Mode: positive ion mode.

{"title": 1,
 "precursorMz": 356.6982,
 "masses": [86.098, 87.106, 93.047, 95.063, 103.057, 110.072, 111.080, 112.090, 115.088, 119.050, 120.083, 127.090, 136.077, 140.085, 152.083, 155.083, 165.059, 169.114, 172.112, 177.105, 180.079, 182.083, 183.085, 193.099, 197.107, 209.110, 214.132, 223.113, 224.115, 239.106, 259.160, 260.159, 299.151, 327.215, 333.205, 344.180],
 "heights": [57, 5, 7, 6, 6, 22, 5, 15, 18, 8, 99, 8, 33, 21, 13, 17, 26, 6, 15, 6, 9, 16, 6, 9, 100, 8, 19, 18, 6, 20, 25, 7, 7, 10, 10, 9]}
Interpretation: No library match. No confident formula. Fragments with one fitting formula: 115.088 C5H11N2O+, 86.098 C5H12N+. Possible markers: 86.098 (leucine or isoleucine immonium). Elutes at 3.2 min.

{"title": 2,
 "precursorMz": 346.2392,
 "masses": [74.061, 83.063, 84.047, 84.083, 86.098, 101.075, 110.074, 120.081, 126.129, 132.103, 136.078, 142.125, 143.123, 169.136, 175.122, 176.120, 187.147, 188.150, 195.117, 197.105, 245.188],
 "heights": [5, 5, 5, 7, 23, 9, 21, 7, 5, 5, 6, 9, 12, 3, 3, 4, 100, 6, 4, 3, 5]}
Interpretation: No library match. Formula candidates: C21H32NO3+ (score 0.45, explains 54%). Fragments with one fitting formula: 132.103 C6H14NO2+, 120.081 C8H10N+, 86.098 C5H12N+. Possible markers: 86.098 (leucine or isoleucine immonium). Elutes at 3.2 min.

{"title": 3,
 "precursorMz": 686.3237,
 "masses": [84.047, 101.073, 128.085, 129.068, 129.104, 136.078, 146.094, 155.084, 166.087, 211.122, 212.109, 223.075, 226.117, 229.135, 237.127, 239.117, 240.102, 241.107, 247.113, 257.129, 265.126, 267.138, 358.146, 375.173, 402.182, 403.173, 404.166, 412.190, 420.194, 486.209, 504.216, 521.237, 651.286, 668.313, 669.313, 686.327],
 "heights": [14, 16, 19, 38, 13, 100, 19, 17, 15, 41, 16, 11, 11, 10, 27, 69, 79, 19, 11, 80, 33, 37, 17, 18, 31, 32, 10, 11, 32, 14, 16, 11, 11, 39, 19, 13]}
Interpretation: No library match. No confident formula. Precursor loses H2O to 668.313, H2O + NH3 to 651.286. Elutes at 3.3 min.

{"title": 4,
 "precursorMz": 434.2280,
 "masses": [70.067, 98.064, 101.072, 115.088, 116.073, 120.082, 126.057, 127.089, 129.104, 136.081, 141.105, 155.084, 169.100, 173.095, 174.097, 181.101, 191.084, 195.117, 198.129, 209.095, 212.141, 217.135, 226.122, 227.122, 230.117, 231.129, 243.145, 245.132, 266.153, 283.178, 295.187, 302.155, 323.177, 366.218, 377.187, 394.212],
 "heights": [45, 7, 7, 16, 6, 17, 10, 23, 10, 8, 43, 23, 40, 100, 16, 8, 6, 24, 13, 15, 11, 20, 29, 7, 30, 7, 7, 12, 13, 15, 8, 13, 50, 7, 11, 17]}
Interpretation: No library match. No confident formula. Fragments with one fitting formula: 129.104 C6H13N2O+, 120.082 C8H10N+, 101.072 C4H9N2O+. Possible markers: 120.082 (phenylalanine immonium). Elutes at 3.3 min.

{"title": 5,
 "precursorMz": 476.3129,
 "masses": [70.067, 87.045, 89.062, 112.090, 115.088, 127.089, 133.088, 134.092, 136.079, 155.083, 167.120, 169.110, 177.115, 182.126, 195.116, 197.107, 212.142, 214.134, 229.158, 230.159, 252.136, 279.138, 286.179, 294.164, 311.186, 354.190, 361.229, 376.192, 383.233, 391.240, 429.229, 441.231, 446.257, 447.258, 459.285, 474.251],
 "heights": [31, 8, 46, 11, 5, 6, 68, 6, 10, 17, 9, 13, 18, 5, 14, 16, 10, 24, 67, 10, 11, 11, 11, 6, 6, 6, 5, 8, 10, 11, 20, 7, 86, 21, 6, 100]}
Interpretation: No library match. No confident formula. Fragments with one fitting formula: 115.088 C5H11N2O+, 87.045 C4H7O2+, 70.067 C4H8N+. Possible markers: 70.067 (proline immonium). Elutes at 3.3 min.

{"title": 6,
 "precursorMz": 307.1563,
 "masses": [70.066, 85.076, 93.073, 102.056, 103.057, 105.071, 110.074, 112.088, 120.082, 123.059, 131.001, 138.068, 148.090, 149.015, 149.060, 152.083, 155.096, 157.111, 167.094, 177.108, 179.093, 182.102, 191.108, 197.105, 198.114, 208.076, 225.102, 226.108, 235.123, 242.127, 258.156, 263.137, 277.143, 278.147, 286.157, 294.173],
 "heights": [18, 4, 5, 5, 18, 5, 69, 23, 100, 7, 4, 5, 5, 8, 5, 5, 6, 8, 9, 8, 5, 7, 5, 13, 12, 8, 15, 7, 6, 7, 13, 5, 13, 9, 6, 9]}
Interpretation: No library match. No confident formula. Fragments with one fitting formula: 120.082 C8H10N+, 102.056 C4H8NO2+, 70.066 C4H8N+. Possible markers: 120.082 (phenylalanine immonium), 70.066 (proline immonium). Elutes at 3.4 min.

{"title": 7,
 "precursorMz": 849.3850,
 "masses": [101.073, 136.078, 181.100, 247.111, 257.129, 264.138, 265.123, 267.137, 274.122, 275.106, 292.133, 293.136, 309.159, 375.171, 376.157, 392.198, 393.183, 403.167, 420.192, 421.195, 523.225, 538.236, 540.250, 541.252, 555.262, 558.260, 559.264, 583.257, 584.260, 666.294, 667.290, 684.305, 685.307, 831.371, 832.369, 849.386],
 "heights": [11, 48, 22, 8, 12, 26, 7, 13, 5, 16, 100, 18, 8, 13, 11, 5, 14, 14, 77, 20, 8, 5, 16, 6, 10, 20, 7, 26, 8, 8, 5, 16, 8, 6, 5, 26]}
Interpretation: Ion C41H53N8O12+, likely [M+H]+ of C41H52N8O12; structure open. A better scan would help confirm this. Estimated probability 0.72. Elutes at 3.4 min.
Structure candidates for C41H52N8O12 [M+H]+, most likely first: 0.13 CC(O)C(NC(=O)C(Cc1ccc(O)cc1)NC(=O)C(CCC(N)=O)NC(=O)C(CCC(N)=O)NC(=O)C(N)Cc1ccc(O)cc1)C(=O)NC(Cc1ccccc1)C(=O)O (in silico) | 0.87 other
Fragment ions: 101.073 = C4H9N2O+ | 264.138 = C18H18NO+ | 265.123 = C18H17O2+ | 274.122 = C19H16NO+ | 831.371 = C41H51N8O11+ loss of H2O | 849.386 = C41H53N8O12+ (precursor)

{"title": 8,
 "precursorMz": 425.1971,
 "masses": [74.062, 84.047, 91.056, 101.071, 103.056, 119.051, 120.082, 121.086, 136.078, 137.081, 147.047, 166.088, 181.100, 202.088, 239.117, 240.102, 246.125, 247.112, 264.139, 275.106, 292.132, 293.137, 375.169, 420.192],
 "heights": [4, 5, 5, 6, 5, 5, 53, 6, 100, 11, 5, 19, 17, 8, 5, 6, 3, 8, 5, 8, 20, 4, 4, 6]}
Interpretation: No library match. No confident formula. Fragments with one fitting formula: 120.082 C8H10N+, 101.071 C4H9N2O+. Possible markers: 120.082 (phenylalanine immonium). Elutes at 3.5 min.

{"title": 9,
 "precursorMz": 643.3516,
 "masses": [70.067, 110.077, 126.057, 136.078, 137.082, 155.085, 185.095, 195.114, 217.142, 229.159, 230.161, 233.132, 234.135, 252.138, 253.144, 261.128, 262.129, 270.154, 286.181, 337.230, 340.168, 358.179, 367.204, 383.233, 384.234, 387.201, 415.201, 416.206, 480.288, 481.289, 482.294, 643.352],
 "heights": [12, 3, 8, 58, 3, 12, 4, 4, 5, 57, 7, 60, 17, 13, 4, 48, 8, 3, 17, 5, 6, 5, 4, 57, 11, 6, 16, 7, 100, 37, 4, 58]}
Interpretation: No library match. No confident formula. Fragments with one fitting formula: 126.057 C6H8NO2+, 70.067 C4H8N+. Elutes at 3.5 min.

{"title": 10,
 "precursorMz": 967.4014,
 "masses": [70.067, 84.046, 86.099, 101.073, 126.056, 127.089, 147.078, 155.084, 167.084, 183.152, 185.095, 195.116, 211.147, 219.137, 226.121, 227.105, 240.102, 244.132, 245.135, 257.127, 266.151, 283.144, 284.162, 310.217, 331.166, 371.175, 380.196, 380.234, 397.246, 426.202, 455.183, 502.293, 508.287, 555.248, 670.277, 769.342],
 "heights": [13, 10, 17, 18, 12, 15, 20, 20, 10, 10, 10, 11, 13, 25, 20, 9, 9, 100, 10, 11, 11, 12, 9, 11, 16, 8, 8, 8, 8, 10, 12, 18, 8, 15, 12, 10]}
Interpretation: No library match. No confident formula. Fragments with one fitting formula: 126.056 C6H8NO2+, 84.046 C4H6NO+. Elutes at 3.5 min.

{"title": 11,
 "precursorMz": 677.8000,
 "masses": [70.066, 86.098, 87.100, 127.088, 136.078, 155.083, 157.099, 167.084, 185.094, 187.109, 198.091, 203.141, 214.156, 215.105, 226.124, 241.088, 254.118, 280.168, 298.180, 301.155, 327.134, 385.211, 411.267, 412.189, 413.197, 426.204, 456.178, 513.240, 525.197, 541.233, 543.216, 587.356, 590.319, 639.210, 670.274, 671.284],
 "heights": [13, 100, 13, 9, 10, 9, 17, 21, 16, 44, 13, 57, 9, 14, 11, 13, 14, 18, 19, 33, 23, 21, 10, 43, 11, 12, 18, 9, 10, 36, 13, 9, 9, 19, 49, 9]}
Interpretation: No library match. No confident formula. Fragments with one fitting formula: 127.088 C6H11N2O+, 70.066 C4H8N+. Elutes at 3.5 min.

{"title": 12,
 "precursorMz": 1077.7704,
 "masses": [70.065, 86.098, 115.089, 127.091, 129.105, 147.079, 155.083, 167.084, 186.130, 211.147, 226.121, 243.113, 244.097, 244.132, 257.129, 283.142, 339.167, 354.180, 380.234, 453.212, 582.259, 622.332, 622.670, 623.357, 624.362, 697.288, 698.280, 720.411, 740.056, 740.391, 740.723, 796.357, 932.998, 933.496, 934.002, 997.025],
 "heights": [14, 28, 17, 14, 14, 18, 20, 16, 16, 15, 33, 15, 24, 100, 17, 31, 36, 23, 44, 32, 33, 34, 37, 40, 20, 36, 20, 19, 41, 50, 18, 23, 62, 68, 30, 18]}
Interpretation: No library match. No confident formula. Fragments with one fitting formula: 86.098 C5H12N+, 70.065 C4H8N+. Possible markers: 86.098 (leucine or isoleucine immonium). Elutes at 3.5 min.

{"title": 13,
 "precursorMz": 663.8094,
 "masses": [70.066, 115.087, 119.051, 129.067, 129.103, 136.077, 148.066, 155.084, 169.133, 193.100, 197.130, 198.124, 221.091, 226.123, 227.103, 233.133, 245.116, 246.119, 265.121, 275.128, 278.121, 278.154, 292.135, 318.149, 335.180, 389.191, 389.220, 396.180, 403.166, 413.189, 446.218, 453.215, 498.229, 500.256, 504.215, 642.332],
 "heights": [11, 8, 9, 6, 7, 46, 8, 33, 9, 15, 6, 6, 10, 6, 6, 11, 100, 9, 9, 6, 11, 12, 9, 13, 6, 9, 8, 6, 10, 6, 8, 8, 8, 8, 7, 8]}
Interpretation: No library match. No confident formula. Fragments with one fitting formula: 136.077 C8H10NO+, 115.087 C5H11N2O+, 70.066 C4H8N+. Possible markers: 136.077 (tyrosine immonium). Elutes at 3.6 min.

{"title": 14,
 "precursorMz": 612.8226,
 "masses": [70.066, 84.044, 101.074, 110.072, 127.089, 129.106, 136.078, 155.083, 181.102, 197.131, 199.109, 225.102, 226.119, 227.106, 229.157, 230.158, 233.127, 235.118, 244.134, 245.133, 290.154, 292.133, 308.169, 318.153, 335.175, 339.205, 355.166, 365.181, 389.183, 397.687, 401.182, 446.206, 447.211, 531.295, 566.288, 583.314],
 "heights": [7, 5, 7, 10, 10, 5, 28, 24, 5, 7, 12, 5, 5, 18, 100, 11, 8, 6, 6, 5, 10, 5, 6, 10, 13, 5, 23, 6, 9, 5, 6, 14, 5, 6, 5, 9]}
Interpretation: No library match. No confident formula. Fragments with one fitting formula: 84.044 C4H6NO+, 70.066 C4H8N+. Elutes at 3.6 min.

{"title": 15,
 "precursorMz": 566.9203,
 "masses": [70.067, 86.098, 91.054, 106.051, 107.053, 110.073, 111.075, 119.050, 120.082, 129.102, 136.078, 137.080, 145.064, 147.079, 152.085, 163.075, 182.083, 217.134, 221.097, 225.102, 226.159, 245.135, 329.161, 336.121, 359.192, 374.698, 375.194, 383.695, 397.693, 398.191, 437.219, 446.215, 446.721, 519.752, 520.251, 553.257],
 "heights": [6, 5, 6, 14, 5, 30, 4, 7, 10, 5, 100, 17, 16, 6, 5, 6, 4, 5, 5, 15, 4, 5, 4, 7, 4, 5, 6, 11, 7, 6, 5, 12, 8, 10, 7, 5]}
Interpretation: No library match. No confident formula. Fragments with one fitting formula: 120.082 C8H10N+, 91.054 C7H7+. Elutes at 3.6 min.

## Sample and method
Organism: Homo sapiens
Mass spectrometer: maXis
Preparation in this study: Saliva extracted with standard methanol extraction; C18 reversed-phase UHPLC, Bruker maXis Impact, positive mode LC-MS/MS, 12 min gradient.
Sample: material: saliva; time: time point 7; extract: methanol
Project: SEED - Saliva Metabolomics
